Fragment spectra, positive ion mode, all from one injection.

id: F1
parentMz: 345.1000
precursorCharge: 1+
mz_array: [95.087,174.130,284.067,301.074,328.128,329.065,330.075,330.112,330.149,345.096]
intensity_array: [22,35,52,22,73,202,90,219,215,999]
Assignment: Unknown. Retention 330 s.

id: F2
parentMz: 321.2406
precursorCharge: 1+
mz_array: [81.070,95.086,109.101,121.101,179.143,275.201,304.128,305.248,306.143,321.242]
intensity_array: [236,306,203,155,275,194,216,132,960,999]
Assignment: Ion formula probably C18H34NaO3+. Retention 332 s.
Peaks: m/z 81.070 C6H9+; m/z 95.086 C7H11+; m/z 109.101 C8H13+; m/z 121.101 C9H13+; m/z 179.143 C12H19O+; m/z 321.242 precursor

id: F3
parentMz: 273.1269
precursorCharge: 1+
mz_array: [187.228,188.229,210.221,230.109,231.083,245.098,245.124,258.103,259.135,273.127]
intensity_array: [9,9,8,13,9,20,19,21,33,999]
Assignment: Ion formula probably C20H17O+. A better scan would help confirm this. Retention 332 s.

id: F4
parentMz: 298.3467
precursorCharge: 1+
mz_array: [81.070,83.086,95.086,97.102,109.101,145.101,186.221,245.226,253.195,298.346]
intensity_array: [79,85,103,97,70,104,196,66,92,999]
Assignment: Composition C20H44N+; not identified further. A better scan would help confirm this. Retention 333 s.

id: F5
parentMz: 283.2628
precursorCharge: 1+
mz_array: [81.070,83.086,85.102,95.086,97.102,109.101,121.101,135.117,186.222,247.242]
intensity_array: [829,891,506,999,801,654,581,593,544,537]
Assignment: Composition C18H35O2+; not identified further. A better scan would help confirm this. Retention 337 s.
Peaks: m/z 81.070 C6H9+; m/z 83.086 C6H11+; m/z 85.102 C6H13+; m/z 95.086 C7H11+; m/z 97.102 C7H13+; m/z 109.101 C8H13+; m/z 121.101 C9H13+; m/z 135.117 C10H15+; m/z 247.242 C18H31+ loss of 2 H2O

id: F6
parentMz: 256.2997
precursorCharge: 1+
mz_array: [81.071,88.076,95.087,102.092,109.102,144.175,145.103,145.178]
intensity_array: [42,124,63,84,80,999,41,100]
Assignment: Low-mass fragments fit 144.175 C9H22N+. Ranked ion formulas (unconfirmed): C17H38N+ (51% of fragment height). Retention 342 s.

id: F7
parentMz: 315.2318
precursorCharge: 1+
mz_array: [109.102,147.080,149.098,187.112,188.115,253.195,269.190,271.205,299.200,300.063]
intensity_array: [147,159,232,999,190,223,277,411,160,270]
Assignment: Neutral losses: C2H6O to 269.190. Ranked ion formulas (unconfirmed): C21H31O2+ (80% of fragment height). Under C21H31O2+: peaks explained: 299.200 C20H27O2+, 271.205 C19H27O+, 269.190 C19H25O+, 253.195 C19H25+, 187.112 C13H15O+, 147.080 C10H11O+, 109.102 C8H13+. Retention 345 s.

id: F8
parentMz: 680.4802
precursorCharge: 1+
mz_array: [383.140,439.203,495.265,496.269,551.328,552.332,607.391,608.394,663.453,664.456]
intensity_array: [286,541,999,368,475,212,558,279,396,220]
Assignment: [M+NH4]+ of C42H63O4P, probably Tris(2,4-di-tert-butylphenyl)phosphate, CC(C)(C)c1ccc(OP(=O)(Oc2ccc(C(C)(C)C)cc2C(C)(C)C)Oc2ccc(C(C)(C)C)cc2C(C)(C)C)c(C(C)(C)C)c1. Class: Organic phosphoric acids and derivatives. Retention 348 s.
Peaks: m/z 383.140 C22H24O4P+; m/z 439.203 C26H32O4P+; m/z 495.265 C30H40O4P+; m/z 551.328 C34H48O4P+; m/z 607.391 C38H56O4P+ loss of C4H11N; m/z 663.453 C42H64O4P+ loss of NH3
Chance of each structure for C42H63O4P [M+NH4]+: Tris(2,4-di-tert-butylphenyl)phosphate, CC(C)(C)c1ccc(OP(=O)(Oc2ccc(C(C)(C)C)cc2C(C)(C)C)Oc2ccc(C(C)(C)C)cc2C(C)(C)C)c(C(C)(C)C)c1 (83%); other (17%)

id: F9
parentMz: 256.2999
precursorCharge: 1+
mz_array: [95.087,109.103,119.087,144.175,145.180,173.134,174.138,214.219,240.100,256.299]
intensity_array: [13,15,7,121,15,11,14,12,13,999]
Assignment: Composition C17H38N+; not identified further. A better scan would help confirm this. Retention 350 s.
Peaks: m/z 144.175 C9H22N+; m/z 256.299 precursor

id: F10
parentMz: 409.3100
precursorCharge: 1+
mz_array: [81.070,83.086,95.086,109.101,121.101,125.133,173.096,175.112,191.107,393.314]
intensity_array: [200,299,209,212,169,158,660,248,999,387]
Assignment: Ion formula probably C28H41O2+. A better scan would help confirm this. Retention 351 s.
Peaks: m/z 81.070 C6H9+; m/z 83.086 C6H11+; m/z 95.086 C7H11+; m/z 109.101 C8H13+; m/z 121.101 C9H13+; m/z 125.133 C9H17+; m/z 173.096 C12H13O+; m/z 175.112 C12H15O+; m/z 191.107 C12H15O2+

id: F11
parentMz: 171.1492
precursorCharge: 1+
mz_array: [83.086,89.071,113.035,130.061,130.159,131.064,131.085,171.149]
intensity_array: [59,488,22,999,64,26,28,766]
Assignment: C9H19N2O+; most likely C9H18N2O as [M+H]+. No structure assigned. Retention 353 s.

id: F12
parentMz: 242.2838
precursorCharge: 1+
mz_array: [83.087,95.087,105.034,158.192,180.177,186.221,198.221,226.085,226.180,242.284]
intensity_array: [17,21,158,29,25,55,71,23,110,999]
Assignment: Ion formula probably C16H36N+. A better scan would help confirm this. Retention 354 s.

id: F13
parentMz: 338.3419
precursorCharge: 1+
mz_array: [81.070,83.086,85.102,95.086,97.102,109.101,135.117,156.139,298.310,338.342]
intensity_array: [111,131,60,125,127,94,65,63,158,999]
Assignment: C22H44NO+; most likely C22H43NO as [M+H]+. No structure assigned. Retention 355 s.
Peaks: m/z 81.070 C6H9+; m/z 83.086 C6H11+; m/z 95.086 C7H11+; m/z 97.102 C7H13+; m/z 109.101 C8H13+; m/z 135.117 C10H15+; m/z 156.139 C9H18NO+; m/z 298.310 C19H40NO+ loss of C3H4; m/z 338.342 precursor

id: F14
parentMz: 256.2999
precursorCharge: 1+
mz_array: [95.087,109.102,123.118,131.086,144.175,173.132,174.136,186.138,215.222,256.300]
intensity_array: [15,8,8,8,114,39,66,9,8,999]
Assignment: Composition C17H38N+; not identified further. Retention 356 s.

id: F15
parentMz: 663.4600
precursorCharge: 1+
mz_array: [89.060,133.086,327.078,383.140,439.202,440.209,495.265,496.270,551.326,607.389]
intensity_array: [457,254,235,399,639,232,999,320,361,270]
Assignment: Low-mass fragments fit 89.060 C4H9O2+. Commonly read as 89.060 (polyethylene glycol unit), though other structures fit. Retention 356 s.

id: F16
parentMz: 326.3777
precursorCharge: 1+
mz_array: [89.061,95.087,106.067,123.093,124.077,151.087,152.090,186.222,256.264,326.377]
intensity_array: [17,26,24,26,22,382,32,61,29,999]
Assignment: Ion formula probably C22H48N+. Retention 357 s.

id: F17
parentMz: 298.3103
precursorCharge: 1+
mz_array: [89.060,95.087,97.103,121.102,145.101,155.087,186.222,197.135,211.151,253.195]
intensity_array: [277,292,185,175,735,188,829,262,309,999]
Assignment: Low-mass fragments fit 89.060 C4H9O2+. Commonly read as 89.060 (polyethylene glycol unit), though other structures fit. Retention 365 s.

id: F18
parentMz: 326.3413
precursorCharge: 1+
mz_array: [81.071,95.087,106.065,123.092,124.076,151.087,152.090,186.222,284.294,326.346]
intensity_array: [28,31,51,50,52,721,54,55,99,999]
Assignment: Neutral losses: C3H6 to 284.294. Low-mass fragments fit 124.076 C7H10NO+, 123.092 C7H11N2+, 106.065 C7H8N+. Retention 366 s.

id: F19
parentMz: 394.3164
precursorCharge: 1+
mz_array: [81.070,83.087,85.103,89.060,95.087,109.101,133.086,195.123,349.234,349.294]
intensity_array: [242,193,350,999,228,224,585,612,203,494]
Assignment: C20H44NO6+; most likely C20H40O6 as [M+NH4]+. No structure assigned. Retention 366 s.
Peaks: m/z 81.070 C6H9+; m/z 89.060 C4H9O2+; m/z 109.101 C8H13+; m/z 133.086 C6H13O3+; m/z 195.123 C8H19O5+; m/z 349.294 C19H41O5+ loss of CH3NO
Chance of each structure for C20H40O6 [M+NH4]+: CCCCCCCCCCCOCCOCCOCCOCCOC=O (in silico) (11%); CCCCCCCCC=COCCOCCOCCOCCOCCO (in silico) (3%); other (86%)

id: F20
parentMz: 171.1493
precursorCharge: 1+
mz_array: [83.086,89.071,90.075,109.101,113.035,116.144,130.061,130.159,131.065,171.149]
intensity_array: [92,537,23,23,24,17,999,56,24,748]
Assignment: C9H19N2O+; most likely C9H18N2O as [M+H]+. No structure assigned. Retention 366 s.

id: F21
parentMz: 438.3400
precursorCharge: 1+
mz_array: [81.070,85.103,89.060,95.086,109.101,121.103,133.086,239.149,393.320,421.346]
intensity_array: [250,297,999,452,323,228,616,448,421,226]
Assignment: Neutral losses: CH3NO to 393.320. Low-mass fragments fit 109.101 C8H13+, 95.086 C7H11+, 89.060 C4H9O2+, 81.070 C6H9+. Commonly read as 89.060 (polyethylene glycol unit), though other structures fit. Ranked ion formulas (unconfirmed): C22H48NO7+ (53% of fragment height). Retention 367 s.

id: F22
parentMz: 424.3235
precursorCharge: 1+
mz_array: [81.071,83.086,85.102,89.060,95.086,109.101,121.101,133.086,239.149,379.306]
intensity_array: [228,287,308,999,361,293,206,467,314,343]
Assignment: Low-mass fragments fit 121.101 C9H13+, 109.101 C8H13+, 95.086 C7H11+, 89.060 C4H9O2+, 85.102 C6H13+, 83.086 C6H11+, 81.071 C6H9+. Commonly read as 89.060 (polyethylene glycol unit), though other structures fit. Retention 367 s.

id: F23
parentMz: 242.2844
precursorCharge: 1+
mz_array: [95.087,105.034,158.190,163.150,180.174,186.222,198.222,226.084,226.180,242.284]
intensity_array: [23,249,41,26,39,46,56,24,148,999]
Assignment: Ion formula probably C16H36N+. The call may need more than this one scan. Retention 368 s.

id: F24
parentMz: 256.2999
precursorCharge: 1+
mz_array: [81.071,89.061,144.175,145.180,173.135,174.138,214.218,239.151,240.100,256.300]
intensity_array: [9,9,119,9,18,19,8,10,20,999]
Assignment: Composition C17H38N+; not identified further. A better scan would help confirm this. Retention 369 s.
Peaks: m/z 144.175 C9H22N+; m/z 256.300 precursor

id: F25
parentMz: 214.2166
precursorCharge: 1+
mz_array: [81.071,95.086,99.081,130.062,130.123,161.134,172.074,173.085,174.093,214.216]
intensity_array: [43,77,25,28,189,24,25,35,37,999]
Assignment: C13H28NO+; most likely C13H27NO as [M+H]+. No structure assigned. Retention 370 s.
Peaks: m/z 95.086 C7H11+; m/z 99.081 C6H11O+; m/z 130.123 C7H16NO+ loss of C6H12; m/z 214.216 precursor

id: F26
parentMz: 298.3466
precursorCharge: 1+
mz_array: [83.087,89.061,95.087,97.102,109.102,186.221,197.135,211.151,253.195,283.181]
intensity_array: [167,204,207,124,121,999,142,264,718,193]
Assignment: Low-mass fragments fit 97.102 C7H13+. Retention 371 s.

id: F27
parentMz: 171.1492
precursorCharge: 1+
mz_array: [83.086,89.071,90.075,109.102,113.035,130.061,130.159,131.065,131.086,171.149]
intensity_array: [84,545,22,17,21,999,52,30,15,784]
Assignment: C9H19N2O+; most likely C9H18N2O as [M+H]+. No structure assigned. Retention 372 s.

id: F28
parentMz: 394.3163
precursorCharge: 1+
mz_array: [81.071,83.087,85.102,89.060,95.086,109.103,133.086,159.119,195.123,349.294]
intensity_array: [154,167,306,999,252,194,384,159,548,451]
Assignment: C20H44NO6+; most likely C20H40O6 as [M+NH4]+. No structure assigned. A better scan would help confirm this. Retention 372 s.
Peaks: m/z 85.102 C6H13+; m/z 89.060 C4H9O2+; m/z 95.086 C7H11+; m/z 133.086 C6H13O3+; m/z 195.123 C8H19O5+; m/z 349.294 C19H41O5+ loss of CH3NO

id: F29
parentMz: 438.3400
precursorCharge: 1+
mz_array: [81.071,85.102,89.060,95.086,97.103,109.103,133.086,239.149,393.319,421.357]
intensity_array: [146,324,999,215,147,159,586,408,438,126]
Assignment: Neutral losses: CH3NO to 393.319. Low-mass fragments fit 95.086 C7H11+, 89.060 C4H9O2+, 85.102 C6H13+. Commonly read as 89.060 (polyethylene glycol unit), though other structures fit. Retention 372 s.

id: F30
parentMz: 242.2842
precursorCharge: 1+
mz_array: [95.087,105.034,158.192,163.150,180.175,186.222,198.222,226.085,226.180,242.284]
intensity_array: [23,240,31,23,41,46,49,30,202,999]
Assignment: Ion formula probably C16H36N+. The call may need more than this one scan. Retention 373 s.

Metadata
Study organism: Homo sapiens
MS platform: Q Exactive
Preparation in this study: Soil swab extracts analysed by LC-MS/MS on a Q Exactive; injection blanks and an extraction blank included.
Sample metadata: material: soil beneath corpse left hip; setting: pine forest; time: 10 days since placement; treatment: corpse decomposition; health: post rupture
Title: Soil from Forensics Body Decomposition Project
Tags: Corpse, Swab, Decomposition
MassIVE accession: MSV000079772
